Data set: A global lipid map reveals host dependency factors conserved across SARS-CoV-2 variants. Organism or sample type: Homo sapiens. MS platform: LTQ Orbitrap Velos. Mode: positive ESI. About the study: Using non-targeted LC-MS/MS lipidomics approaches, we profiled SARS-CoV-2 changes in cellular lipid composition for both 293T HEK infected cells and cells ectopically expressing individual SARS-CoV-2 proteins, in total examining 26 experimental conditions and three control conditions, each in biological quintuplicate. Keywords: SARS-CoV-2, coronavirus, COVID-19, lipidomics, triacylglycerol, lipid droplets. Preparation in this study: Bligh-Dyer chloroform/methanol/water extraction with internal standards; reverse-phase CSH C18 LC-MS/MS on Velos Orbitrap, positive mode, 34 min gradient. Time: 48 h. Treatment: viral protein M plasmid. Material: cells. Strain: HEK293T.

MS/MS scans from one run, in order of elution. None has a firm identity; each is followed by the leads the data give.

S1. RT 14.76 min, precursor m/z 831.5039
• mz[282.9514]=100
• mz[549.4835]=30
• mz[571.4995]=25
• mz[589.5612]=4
Ion formula probably C41H77NaO13P+. A better scan would help confirm this. Some main peaks are unassigned, so the spectrum may be mixed.

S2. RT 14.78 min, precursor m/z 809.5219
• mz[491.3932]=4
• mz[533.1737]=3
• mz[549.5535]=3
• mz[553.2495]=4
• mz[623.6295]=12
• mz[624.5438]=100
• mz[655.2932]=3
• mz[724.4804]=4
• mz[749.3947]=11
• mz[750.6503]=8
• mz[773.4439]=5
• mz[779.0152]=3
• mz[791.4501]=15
Ion formula probably C41H78O13P+. Another ion of the same compound would help confirm this.

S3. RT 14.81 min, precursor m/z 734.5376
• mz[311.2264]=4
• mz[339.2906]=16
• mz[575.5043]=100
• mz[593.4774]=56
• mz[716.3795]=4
Ion formula probably C39H77NO9P+.
